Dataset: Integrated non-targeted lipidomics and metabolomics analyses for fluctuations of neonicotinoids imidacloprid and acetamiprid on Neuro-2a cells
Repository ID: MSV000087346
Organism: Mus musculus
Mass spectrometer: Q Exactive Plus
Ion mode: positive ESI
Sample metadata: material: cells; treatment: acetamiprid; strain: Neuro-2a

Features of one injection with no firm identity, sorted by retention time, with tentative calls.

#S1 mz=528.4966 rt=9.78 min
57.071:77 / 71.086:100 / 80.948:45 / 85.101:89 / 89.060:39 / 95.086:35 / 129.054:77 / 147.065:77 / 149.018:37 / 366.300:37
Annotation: Ion formula probably C32H66NO4+. This ion alone may not settle the call.
Peaks: 57.071: C4H9+; 71.086: C5H11+; 85.101: C6H13+; 95.086: C7H11+; 129.054: C6H9O3+; 147.065: C6H11O4+

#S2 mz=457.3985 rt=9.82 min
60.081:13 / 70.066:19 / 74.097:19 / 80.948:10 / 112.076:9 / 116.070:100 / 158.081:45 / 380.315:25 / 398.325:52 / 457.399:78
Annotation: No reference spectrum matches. Formula candidates: C26H53N2O4+ 0.60. Top candidate: [M+H]+ of C26H52N2O4. Assuming C26H53N2O4+: assigned ions: 398.325 C23H44NO4+, 380.315 C23H42NO3+, 158.081 C7H12NO3+, 116.070 C5H10NO2+, 112.076 C6H10NO+, 74.097 C4H12N+, 70.066 C4H8N+, 60.081 C3H10N+. Precursor loses C3H9N to 398.325.

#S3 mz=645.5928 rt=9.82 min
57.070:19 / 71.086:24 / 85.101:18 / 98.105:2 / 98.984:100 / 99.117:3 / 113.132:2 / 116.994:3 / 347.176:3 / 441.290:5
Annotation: Ion C39H82O4P+, likely [M+H]+ of C39H81O4P; structure open. Class: Organic phosphoric acids and derivatives.
Peaks: 57.070: C4H9+; 71.086: C5H11+; 85.101: C6H13+; 98.984: H4O4P+
Candidates for C39H81O4P [M+H]+, with the chance of each: tris(11-methyldodecyl) phosphate, CC(C)CCCCCCCCCCOP(=O)(OCCCCCCCCCCC(C)C)OCCCCCCCCCCC(C)C: 0.06; tritridecyl phosphate, CCCCCCCCCCCCCOP(=O)(OCCCCCCCCCCCCC)OCCCCCCCCCCCCC: 0.05; not listed: 0.89

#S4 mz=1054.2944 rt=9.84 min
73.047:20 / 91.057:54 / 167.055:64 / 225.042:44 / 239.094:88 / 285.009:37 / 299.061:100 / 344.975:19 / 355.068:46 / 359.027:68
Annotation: Reads as siloxane background ion.

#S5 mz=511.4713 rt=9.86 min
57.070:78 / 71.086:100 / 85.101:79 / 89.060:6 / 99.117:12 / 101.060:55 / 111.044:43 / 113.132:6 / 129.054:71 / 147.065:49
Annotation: Ion formula C32H63O4+; adduct and structure open. A better scan would help confirm this.
Peaks: 57.070: C4H9+; 71.086: C5H11+; 85.101: C6H13+; 99.117: C7H15+; 101.060: C5H9O2+; 111.044: C6H7O2+; 113.132: C8H17+; 129.054: C6H9O3+; 147.065: C6H11O4+

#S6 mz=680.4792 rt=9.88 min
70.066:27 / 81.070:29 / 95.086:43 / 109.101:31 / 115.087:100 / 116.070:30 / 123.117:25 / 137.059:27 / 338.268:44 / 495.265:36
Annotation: Ion formula probably C42H67NO4P+. This ion alone may not settle the call.
Peaks: 81.070: C6H9+; 95.086: C7H11+; 109.101: C8H13+; 495.265: C30H40O4P+ (loss of C12H27N)

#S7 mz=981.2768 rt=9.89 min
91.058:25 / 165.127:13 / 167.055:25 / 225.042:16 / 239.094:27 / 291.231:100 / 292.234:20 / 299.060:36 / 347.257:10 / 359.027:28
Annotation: Reads as siloxane background ion. A better scan would help confirm this.

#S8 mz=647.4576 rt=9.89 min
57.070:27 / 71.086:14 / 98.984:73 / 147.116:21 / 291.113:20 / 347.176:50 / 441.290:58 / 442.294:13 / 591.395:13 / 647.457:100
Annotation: Ion C42H64O3P+, likely [M+H]+ of C42H63O3P; structure open. Class: Benzene and substituted derivatives.
Peaks: 57.070: C4H9+; 71.086: C5H11+; 147.116: C11H15+; 291.113: C16H20O3P+; 347.176: C20H28O3P+; 591.395: C38H56O3P+ (loss of C4H8); 647.457: C42H64O3P+ (precursor)
Candidates for C42H63O3P [M+H]+, with the chance of each: Irgafos 168, CC(C)(C)c1ccc(OP(Oc2ccc(C(C)(C)C)cc2C(C)(C)C)Oc2ccc(C(C)(C)C)cc2C(C)(C)C)c(C(C)(C)C)c1: 0.30; tris(3,5-ditert-butylphenyl) phosphite, CC(C)(C)c1cc(OP(Oc2cc(C(C)(C)C)cc(C(C)(C)C)c2)Oc2cc(C(C)(C)C)cc(C(C)(C)C)c2)cc(C(C)(C)C)c1: 0.15; tris(2,5-ditert-butylphenyl) phosphite, CC(C)(C)c1ccc(C(C)(C)C)c(OP(Oc2cc(C(C)(C)C)ccc2C(C)(C)C)Oc2cc(C(C)(C)C)ccc2C(C)(C)C)c1: 0.03; not listed: 0.52

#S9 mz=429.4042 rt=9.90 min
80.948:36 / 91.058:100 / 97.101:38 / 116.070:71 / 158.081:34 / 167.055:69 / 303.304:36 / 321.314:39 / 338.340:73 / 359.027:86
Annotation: Reads as siloxane background ion. A better scan would help confirm this.

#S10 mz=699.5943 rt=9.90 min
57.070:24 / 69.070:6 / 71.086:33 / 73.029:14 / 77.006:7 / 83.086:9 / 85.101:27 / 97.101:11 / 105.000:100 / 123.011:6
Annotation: Ion formula probably C42H83O5S+.
Peaks: 57.070: C4H9+; 69.070: C5H9+; 71.086: C5H11+; 73.029: C3H5O2+; 77.006: C2H5OS+; 83.086: C6H11+; 85.101: C6H13+; 97.101: C7H13+; 105.000: C3H5O2S+; 123.011: C3H7O3S+

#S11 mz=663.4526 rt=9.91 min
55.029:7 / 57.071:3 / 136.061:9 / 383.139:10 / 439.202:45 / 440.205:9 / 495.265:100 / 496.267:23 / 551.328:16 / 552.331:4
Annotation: Likely Tris(2,4-di-tert-butylphenyl)phosphate, CC(C)(C)c1ccc(OP(=O)(Oc2ccc(C(C)(C)C)cc2C(C)(C)C)Oc2ccc(C(C)(C)C)cc2C(C)(C)C)c(C(C)(C)C)c1 (C42H63O4P, [M+H]+). Class: Organic phosphoric acids and derivatives.
Peaks: 383.139: C22H24O4P+; 439.202: C26H32O4P+; 495.265: C30H40O4P+ (loss of C12H24); 551.328: C34H48O4P+ (loss of C8H16)
Candidates for C42H63O4P [M+H]+, with the chance of each: Tris(2,4-di-tert-butylphenyl)phosphate, CC(C)(C)c1ccc(OP(=O)(Oc2ccc(C(C)(C)C)cc2C(C)(C)C)Oc2ccc(C(C)(C)C)cc2C(C)(C)C)c(C(C)(C)C)c1: 0.82; not listed: 0.18

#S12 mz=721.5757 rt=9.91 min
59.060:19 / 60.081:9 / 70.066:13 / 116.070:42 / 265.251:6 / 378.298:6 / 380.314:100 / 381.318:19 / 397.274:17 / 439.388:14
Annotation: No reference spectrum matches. No formula scored well. Small ions: 116.070 C5H10NO2+, 70.066 C4H8N+, 60.081 C3H10N+, 59.060 C2H7N2+.

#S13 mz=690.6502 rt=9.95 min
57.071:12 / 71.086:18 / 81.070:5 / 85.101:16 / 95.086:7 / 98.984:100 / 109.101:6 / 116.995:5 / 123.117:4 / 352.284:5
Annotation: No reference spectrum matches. No formula scored well. Small ions: 109.101 C8H13+, 95.086 C7H11+, 85.101 C6H13+, 81.070 C6H9+, 71.086 C5H11+, 57.071 C4H9+.

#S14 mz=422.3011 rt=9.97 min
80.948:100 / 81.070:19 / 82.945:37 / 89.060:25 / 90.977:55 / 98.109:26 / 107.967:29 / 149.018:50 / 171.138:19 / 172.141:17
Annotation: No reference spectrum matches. No formula scored well. Small ions: 171.138 C10H19O2+, 89.060 C4H9O2+, 81.070 C6H9+.

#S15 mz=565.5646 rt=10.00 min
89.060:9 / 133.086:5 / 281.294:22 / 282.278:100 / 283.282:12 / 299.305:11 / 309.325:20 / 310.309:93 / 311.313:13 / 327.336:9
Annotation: [M+H]+ of C36H72N2O2; probably N-[2-(hexadecanoylamino)ethyl]octadecanamide, CCCCCCCCCCCCCCCCCC(=O)NCCNC(=O)CCCCCCCCCCCCCCC or a near isomer. Class: Fatty Acyls.
Peaks: 281.294: C18H37N2+; 282.278: C18H36NO+; 299.305: C18H39N2O+; 309.325: C20H41N2+; 310.309: C20H40NO+; 327.336: C20H43N2O+
Candidates for C36H72N2O2 [M+H]+, with the chance of each: N-[2-(hexadecanoylamino)ethyl]octadecanamide, CCCCCCCCCCCCCCCCCC(=O)NCCNC(=O)CCCCCCCCCCCCCCC: 0.73; not listed: 0.27
